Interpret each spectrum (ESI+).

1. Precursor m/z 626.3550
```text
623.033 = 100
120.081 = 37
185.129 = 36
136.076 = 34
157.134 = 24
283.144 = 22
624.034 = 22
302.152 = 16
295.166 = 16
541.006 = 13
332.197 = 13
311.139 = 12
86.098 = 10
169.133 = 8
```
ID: Fragments with one fitting formula: 157.134 C8H17N2O+, 136.076 C8H10NO+, 120.081 C8H10N+. Retention 4.4 min.

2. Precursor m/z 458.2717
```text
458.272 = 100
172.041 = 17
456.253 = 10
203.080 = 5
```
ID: Ion C25H41NNaO3S+, likely [M+Na]+ of C25H41NO3S; structure open. Another ion of the same compound would help confirm this. Confidence 0.86. Retention 8.0 min.

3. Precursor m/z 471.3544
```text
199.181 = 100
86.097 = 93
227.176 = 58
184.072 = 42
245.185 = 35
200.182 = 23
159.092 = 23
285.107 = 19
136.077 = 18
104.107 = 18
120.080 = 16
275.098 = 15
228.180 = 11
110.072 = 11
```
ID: Fragments with one fitting formula: 159.092 C10H11N2+, 104.107 C5H14NO+, 86.097 C5H12N+. Formula candidates: C24H47N4O5+ (score 0.10, explains 52%). Retention 4.5 min.

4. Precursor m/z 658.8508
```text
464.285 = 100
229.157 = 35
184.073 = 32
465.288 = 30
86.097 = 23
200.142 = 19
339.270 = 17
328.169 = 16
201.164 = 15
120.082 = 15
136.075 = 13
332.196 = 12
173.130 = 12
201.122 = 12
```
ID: Fragments with one fitting formula: 120.082 C8H10N+, 86.097 C5H12N+. Retention 4.5 min.

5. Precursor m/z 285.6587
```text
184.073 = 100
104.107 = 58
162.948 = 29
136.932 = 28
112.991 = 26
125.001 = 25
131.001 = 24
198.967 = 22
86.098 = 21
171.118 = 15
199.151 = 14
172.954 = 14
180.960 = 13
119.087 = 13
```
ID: Not annotated. Retention 6.6 min.

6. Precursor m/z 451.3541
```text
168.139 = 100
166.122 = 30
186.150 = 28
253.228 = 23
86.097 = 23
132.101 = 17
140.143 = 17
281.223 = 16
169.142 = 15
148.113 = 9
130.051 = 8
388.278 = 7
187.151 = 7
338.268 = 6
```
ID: Tentative composition C26H47N2O4+. Confidence 0.50. Retention 7.3 min.
Annotated peaks: 86.097 C5H12N+; 132.101 C6H14NO2+; 140.143 C9H18N+; 148.113 C10H14N+; 168.139 C10H18NO+; 186.150 C10H20NO2+; 253.228 C15H29N2O+; 281.223 C16H29N2O2+

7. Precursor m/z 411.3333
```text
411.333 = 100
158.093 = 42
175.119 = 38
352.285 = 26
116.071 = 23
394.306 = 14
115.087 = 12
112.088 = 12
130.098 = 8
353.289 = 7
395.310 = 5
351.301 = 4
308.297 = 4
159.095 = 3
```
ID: A weak lead: FA 16:1 amide of arginine, C22H42N4O3, [M+H]+. Confidence 0.63. Retention 5.7 min.
Annotated peaks: 112.088 C5H10N3+; 115.087 C5H11N2O+; 116.071 C5H10NO2+; 130.098 C5H12N3O+; 158.093 C6H12N3O2+; 175.119 C6H15N4O2+; 351.301 C21H39N2O2+; 352.285 C21H38NO3+; 394.306 C22H40N3O3+; 411.333 C22H43N4O3+ (precursor)

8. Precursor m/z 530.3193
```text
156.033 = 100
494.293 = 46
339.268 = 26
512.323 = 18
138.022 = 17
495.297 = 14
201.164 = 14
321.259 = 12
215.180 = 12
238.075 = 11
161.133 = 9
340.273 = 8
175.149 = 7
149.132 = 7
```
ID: Fragments with one fitting formula: 161.133 C12H17+, 149.132 C11H17+. Retention 4.8 min.

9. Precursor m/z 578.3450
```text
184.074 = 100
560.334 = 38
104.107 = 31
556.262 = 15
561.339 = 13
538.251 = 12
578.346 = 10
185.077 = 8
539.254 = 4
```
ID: A weak lead: LPC 20:3;O2, C28H52NO9P, [M+H]+. Confidence 0.76. Retention 5.0 min.
Annotated peaks: 104.107 C5H14NO+; 184.074 C5H15NO4P+; 560.334 C28H51NO8P+; 578.346 C28H53NO9P+ (precursor)

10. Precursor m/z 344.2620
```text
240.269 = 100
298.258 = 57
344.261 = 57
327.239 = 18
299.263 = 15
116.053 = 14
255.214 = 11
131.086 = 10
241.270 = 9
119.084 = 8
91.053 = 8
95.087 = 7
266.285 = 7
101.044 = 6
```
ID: Fragments with one fitting formula: 131.086 C10H11+. Retention 7.4 min.

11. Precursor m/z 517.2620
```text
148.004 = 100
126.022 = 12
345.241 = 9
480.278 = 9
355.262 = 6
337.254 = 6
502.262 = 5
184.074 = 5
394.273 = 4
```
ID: Tentative composition C21H37N6O9+. The call may need more than this one scan. Confidence 0.63. Retention 5.1 min.
Annotated peaks: 345.241 C18H29N6O+

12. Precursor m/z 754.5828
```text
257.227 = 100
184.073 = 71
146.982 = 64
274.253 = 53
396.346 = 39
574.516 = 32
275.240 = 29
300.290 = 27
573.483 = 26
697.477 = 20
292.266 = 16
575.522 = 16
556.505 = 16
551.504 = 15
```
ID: Losses from the precursor: C8H13NO5 to 551.504. Retention 10.1 min.

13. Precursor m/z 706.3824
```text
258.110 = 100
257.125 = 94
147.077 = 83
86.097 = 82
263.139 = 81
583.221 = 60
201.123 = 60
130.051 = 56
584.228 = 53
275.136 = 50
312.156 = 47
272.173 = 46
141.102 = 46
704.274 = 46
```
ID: Fragments with one fitting formula: 147.077 C5H11N2O3+, 86.097 C5H12N+. Retention 4.5 min.

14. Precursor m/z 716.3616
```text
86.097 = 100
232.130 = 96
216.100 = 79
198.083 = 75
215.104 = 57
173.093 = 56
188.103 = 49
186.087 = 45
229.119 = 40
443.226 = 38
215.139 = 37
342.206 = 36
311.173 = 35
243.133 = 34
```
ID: Fragments with one fitting formula: 86.097 C5H12N+. Retention 4.5 min.

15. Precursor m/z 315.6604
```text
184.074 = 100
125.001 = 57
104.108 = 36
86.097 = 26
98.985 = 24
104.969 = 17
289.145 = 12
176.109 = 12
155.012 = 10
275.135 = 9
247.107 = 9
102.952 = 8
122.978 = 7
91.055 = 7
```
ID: Fragments with one fitting formula: 104.108 C5H14NO+, 86.097 C5H12N+. Retention 4.8 min.

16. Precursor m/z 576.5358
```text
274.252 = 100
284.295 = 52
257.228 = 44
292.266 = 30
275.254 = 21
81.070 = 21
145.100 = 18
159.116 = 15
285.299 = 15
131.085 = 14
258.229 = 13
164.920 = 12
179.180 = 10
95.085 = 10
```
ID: The ion is C37H70NO3+. Retention 11.3 min.

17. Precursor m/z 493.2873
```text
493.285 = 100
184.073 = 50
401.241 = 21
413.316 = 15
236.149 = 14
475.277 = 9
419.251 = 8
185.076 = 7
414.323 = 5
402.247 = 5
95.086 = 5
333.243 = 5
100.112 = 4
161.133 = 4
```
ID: Losses from the precursor: H2O to 475.277. Fragments with one fitting formula: 161.133 C12H17+, 95.086 C7H11+. Retention 5.7 min.

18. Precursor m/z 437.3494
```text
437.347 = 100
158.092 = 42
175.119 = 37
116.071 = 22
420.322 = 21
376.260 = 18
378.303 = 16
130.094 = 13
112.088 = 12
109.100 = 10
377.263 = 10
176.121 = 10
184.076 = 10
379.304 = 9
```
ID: Losses from the precursor: NH3 to 420.322. Formula candidates: C24H45N4O3+ (score 0.88, explains 51%). The first would be C24H44N4O3 as [M+H]+. If C24H45N4O3+: fragments: 420.322 C24H42N3O3+, 184.076 C12H10NO+, 175.119 C6H15N4O2+, 158.092 C6H12N3O2+, 116.071 C5H10NO2+. Retention 5.9 min.

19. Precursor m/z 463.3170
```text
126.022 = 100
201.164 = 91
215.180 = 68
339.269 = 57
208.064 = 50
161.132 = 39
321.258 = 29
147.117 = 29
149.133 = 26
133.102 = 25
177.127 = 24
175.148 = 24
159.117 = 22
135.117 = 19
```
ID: Tentative composition C26H43N2O5+. A better scan would help confirm this. Confidence 0.85. Retention 5.2 min.
Annotated peaks: 133.102 C10H13+; 135.117 C10H15+; 147.117 C11H15+; 149.133 C11H17+; 159.117 C12H15+; 161.132 C12H17+; 175.148 C13H19+; 177.127 C12H17O+; 201.164 C15H21+; 208.064 C13H8N2O+•; 215.180 C16H23+; 321.258 C24H33+; 339.269 C24H35O+

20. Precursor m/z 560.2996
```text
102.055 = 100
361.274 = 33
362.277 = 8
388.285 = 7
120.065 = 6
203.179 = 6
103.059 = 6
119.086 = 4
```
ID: Ion C27H47NO9P+, likely [M+H]+ of C27H46NO9P; structure open. Confidence 0.85. Retention 6.5 min.
Chance of each structure for C27H46NO9P [M+H]+: CCCCCC=CCC=CCC=CCC=CCCCC(=O)OC(CO)COP(=O)(O)OCCNCC(=O)O (in silico) 0.05; CCCCCC=CCC=CCC=CCC=CCCCC(=O)OC(CO)COP(=O)(O)OCC(N)C(=O)OC (in silico) 0.05; not listed 0.90
Annotated peaks: 102.055 C4H8NO2+; 119.086 C9H11+; 120.065 C4H10NO3+; 361.274 C23H37O3+; 388.285 C24H38NO3+

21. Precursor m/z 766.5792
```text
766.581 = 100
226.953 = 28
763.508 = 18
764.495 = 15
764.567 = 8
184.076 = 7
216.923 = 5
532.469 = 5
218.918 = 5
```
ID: Tentative composition C42H81NNaO9+. Another ion of the same compound would help confirm this. Retention 10.7 min.

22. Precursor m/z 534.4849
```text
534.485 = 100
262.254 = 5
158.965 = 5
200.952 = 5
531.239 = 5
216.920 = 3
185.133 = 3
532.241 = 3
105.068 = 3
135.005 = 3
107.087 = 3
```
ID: The ion is C32H65NNaO3+. Another ion of the same compound would help confirm this. Retention 10.8 min.

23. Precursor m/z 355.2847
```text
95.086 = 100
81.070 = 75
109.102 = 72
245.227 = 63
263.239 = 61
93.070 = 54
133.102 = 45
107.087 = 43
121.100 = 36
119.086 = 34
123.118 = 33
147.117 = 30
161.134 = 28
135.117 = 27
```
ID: Ion C21H39O4+, likely [M+H]+ of C21H38O4; structure open. Confidence 0.94. Retention 6.8 min.
Annotated peaks: 81.070 C6H9+; 93.070 C7H9+; 95.086 C7H11+; 109.102 C8H13+; 119.086 C9H11+; 121.100 C9H13+; 123.118 C9H15+; 133.102 C10H13+; 135.117 C10H15+; 147.117 C11H15+; 245.227 C18H29+

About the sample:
Organism or sample type: Kyphosus
Acquired on: maXis
Run details: material: gut digesta; gut section: midgut 1; extract: 50% MeOH/H2O; method: polar C18, ESI positive, DDA, maXis HD
Project: Fishgut Samples from Kona June 2019
Keywords: fish, gut, GI tract, pyloric caecum, stomach
Repository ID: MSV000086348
